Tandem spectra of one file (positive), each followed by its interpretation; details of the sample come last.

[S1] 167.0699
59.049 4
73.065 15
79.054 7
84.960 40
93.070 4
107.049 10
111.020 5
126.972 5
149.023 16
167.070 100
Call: Ion C9H11O3+, likely [M+H]+ of C9H10O3; structure open. Retention time: 477 s.

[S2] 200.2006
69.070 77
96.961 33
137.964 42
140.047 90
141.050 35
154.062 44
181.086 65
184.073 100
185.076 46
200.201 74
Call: By mass alone: 69.070 C5H9+. Formula: undetermined. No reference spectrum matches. Retention time: 484 s.

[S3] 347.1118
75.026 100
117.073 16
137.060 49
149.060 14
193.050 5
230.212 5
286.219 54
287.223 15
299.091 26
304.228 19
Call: Ion C18H19O7+, likely [M+H]+ of C18H18O7; structure open. Much of the strong signal is not assigned to this ion. Retention time: 495 s.

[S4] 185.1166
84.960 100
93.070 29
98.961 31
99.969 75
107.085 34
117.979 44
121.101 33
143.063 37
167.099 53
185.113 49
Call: The ion is C10H17O3+. This scan alone may not settle the call. Much of the strong signal is not assigned to this ion. Retention time: 490 s.

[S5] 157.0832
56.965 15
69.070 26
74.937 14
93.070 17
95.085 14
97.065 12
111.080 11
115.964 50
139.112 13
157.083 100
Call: Tentative composition C6H14NaO3+. Another ion of the same compound would help confirm this. Retention time: 482 s.

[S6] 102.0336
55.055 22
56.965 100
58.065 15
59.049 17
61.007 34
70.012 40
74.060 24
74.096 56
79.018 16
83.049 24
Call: Formula: undetermined. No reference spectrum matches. Retention time: 479 s.

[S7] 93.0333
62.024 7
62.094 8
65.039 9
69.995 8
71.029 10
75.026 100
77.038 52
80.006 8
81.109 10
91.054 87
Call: Tentative composition C6H5O+. Another ion of the same compound would help confirm this. Retention time: 493 s.

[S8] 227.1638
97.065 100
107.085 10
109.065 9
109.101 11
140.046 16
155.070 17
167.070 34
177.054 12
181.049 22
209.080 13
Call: Ion C13H23O3+, likely [M+H]+ of C13H22O3; structure open. Retention time: 486 s.
Peak assignments: 97.065 = C6H9O+; 107.085 = C8H11+; 109.065 = C7H9O+; 109.101 = C8H13+; 155.070 = C8H11O3+ loss of C5H12

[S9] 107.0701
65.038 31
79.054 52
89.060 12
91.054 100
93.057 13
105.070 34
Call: The ion is C4H11O3+. Much of the strong signal is not assigned to this ion. Retention time: 498 s.

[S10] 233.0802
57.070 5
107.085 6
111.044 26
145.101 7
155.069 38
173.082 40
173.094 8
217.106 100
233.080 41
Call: The ion is C13H13O4+. This scan alone may not settle the call. Retention time: 499 s.

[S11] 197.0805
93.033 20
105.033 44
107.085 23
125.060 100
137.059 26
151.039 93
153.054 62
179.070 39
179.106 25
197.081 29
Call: [M+H]+ of C10H12O4; best candidate, uncertain: beta-Hydroxypropiovanillone, COc1cc(C(=O)CCO)ccc1O. Retention time: 487 s.
Structure candidates for C10H12O4 [M+H]+, most likely first: beta-Hydroxypropiovanillone, COc1cc(C(=O)CCO)ccc1O 0.62; 2,4'-dihydroxy-3'-methoxypropiophenone, COc1cc(C(=O)C(C)O)ccc1O 0.03; other 0.35
Peak assignments: 93.033 = C6H5O+; 105.033 = C7H5O+ loss of C3H8O3; 107.085 = C8H11+ loss of C2H2O4; 125.060 = C7H9O2+ loss of C3H4O2; 137.059 = C8H9O2+ loss of C2H4O2; 151.039 = C8H7O3+ loss of C2H6O; 153.054 = C8H9O3+ loss of C2H4O; 179.070 = C10H11O3+ loss of H2O; 197.081 = precursor

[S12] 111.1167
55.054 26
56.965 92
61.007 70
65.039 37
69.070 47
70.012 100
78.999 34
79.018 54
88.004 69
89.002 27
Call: Tentative composition C8H15+. May be an in-source fragment. Much of the strong signal is not assigned to this ion. Retention time: 493 s.

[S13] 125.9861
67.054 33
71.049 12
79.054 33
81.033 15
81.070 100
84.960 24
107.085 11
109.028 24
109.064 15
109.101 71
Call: Formula: undetermined. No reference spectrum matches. Retention time: 487 s.

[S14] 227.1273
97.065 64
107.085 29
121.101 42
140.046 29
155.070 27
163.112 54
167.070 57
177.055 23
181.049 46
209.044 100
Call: Ion C12H19O4+, likely [M+H]+ of C12H18O4; structure open. Retention time: 480 s.
Peak assignments: 97.065 = C6H9O+; 107.085 = C8H11+; 121.101 = C9H13+; 140.046 = C7H8O3+•; 155.070 = C8H11O3+ loss of C4H8O; 163.112 = C11H15O+ loss of CH2O2 + H2O; 167.070 = C9H11O3+ loss of C3H8O

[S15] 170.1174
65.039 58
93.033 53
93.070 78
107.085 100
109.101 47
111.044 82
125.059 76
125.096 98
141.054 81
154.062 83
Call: Ion C9H16NO2+, likely [M+NH4]+ of C9H12O2; structure open. Retention time: 478 s.
Peak assignments: 65.039 = C5H5+; 93.033 = C6H5O+ loss of C3H11NO; 93.070 = C7H9+ loss of C2H7NO2; 107.085 = C8H11+ loss of CH5NO2; 109.101 = C8H13+ loss of CH3NO2; 111.044 = C6H7O2+ loss of C3H9N; 125.059 = C7H9O2+ loss of C2H7N; 125.096 = C8H13O+ loss of CH3NO

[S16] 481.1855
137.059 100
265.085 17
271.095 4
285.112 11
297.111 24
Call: Tentative composition C27H29O8+. Retention time: 483 s.
Peak assignments: 137.059 = C8H9O2+; 265.085 = C17H13O3+; 271.095 = C16H15O4+; 285.112 = C17H17O4+; 297.111 = C18H17O4+

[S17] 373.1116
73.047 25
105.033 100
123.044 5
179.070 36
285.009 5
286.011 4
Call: Tentatively O=C(OCC(O)COC1OC(C(=O)O)C(O)C(O)C1O)c1ccccc1 or a related isomer (C16H20O10, [M+H]+). Likely class: Organooxygen compounds. Retention time: 485 s.
Structure candidates for C16H20O10 [M+H]+, most likely first: O=C(OCC(O)COC1OC(C(=O)O)C(O)C(O)C1O)c1ccccc1 0.59; O=C(OCC(CO)OC1OC(C(=O)O)C(O)C(O)C1O)c1ccccc1 (in silico) 0.07; other 0.34
Peak assignments: 105.033 = C7H5O+; 123.044 = C7H7O2+; 179.070 = C10H11O3+

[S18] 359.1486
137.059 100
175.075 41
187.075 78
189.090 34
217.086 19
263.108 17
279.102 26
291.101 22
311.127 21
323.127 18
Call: Tentatively pinoresinol, COc1cc(C2OCC3C(c4ccc(O)c(OC)c4)OCC23)ccc1O or a related isomer (C20H22O6, [M+H]+). Retention time: 484 s.
Structure candidates for C20H22O6 [M+H]+, most likely first: pinoresinol, COc1cc(C2OCC3C(c4ccc(O)c(OC)c4)OCC23)ccc1O 0.29; COc1cc(C2c3cc(O)c(OC)cc3CC3C(O)OCC23)ccc1O 0.08; COc1ccc(C2OCC3C(c4ccc(OC)c(O)c4)OCC23)cc1O 0.04; COc1ccc(C2OCC3C(c4ccc(O)c(OC)c4)OCC23)cc1O 0.04; other 0.55
Peak assignments: 137.059 = C8H9O2+; 175.075 = C11H11O2+; 187.075 = C12H11O2+; 189.090 = C12H13O2+; 217.086 = C13H13O3+; 279.102 = C18H15O3+ loss of C2H8O3; 291.101 = C19H15O3+ loss of CH8O3; 311.127 = C19H19O4+ loss of CH4O2; 323.127 = C20H19O4+ loss of 2 H2O

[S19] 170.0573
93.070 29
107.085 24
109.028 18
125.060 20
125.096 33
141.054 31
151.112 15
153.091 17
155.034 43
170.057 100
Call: By mass alone: 125.060 C7H9O2+, 93.070 C7H9+. Formula: undetermined. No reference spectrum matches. Retention time: 496 s.

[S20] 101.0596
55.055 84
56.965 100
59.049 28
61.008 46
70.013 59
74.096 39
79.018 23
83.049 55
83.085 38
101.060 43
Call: The ion is C5H9O2+. May be an in-source fragment. Retention time: 475 s.

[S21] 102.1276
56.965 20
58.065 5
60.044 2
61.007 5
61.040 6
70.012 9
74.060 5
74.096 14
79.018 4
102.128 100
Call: The ion is C6H16N+. Retention time: 496 s.

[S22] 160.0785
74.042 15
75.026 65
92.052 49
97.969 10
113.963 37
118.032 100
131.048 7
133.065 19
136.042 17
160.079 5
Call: Precursor loses C3H6 to 118.032. Tentative formulas, best first: C7H14NOS+ (44% of fragment height). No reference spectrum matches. Retention time: 480 s.

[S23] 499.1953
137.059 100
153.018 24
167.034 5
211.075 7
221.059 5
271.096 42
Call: Tentative composition C27H31O9+. Another ion of the same compound would help confirm this. Retention time: 486 s.
Peak assignments: 137.059 = C8H9O2+; 153.018 = C7H5O4+; 167.034 = C8H7O4+; 211.075 = C14H11O2+; 221.059 = C15H9O2+; 271.096 = C16H15O4+

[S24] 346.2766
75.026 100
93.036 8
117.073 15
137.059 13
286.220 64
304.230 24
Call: Precursor loses C3H6 to 304.230. Tentative formulas, best first: C19H40NO2S+ (74% of fragment height). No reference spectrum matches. Retention time: 489 s.

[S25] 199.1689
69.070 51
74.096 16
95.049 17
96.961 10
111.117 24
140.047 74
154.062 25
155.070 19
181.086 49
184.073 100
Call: By mass alone: 111.117 C8H15+, 69.070 C5H9+. Formula: undetermined. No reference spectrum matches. Retention time: 487 s.

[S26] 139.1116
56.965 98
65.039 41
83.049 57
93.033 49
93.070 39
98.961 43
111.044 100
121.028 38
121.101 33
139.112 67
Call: The ion is C9H15O+. Retention time: 492 s.

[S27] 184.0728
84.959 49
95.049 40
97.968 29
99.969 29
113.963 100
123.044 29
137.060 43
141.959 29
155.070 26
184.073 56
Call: Tentative composition C5H15NO4P+. This spectrum alone may not be enough to confirm it. Much of the strong signal is not assigned to this ion. Retention time: 480 s.

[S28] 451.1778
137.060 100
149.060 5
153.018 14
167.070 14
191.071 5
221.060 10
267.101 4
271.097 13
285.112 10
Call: Ion C26H27O7+, likely [M+H]+ of C26H26O7; structure open. Retention time: 477 s.
Structure candidates for C26H26O7 [M+H]+, most likely first: COc1cc(C2Oc3cc(OCCO)c4c(c3CC2O)CCc2cc(O)ccc2-4)ccc1O 0.36; other 0.64
Peak assignments: 137.060 = C8H9O2+; 149.060 = C9H9O2+; 153.018 = C7H5O4+; 167.070 = C9H11O3+; 191.071 = C11H11O3+; 221.060 = C15H9O2+; 267.101 = C17H15O3+; 271.097 = C16H15O4+; 285.112 = C17H17O4+

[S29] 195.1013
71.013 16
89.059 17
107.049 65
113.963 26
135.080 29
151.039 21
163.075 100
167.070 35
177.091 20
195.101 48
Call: Ion C11H15O3+, likely [M+H]+ of C11H14O3; structure open. Retention time: 477 s.
Peak assignments: 71.013 = C3H3O2+; 107.049 = C7H7O+ loss of C4H8O2; 135.080 = C9H11O+ loss of C2H4O2; 151.039 = C8H7O3+ loss of C3H8; 163.075 = C10H11O2+ loss of CH4O; 167.070 = C9H11O3+ loss of C2H4; 177.091 = C11H13O2+ loss of H2O; 195.101 = precursor

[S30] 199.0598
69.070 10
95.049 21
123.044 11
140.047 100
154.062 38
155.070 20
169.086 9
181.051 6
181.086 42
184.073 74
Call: Precursor loses CO2 to 155.070. By mass alone: 155.070 C8H11O3+, 69.070 C5H9+. Formula: undetermined. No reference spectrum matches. Retention time: 480 s.

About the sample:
The study covers: Bacteria, Fungi
Acquired on: Q Exactive Plus
This injection: method: reverse phase LC-MS/MS, Q Exactive Plus; extract: 50% methanol soak; material: wood shavings extract
Title: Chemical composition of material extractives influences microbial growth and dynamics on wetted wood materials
Keywords: metabolomics, built environment, wood
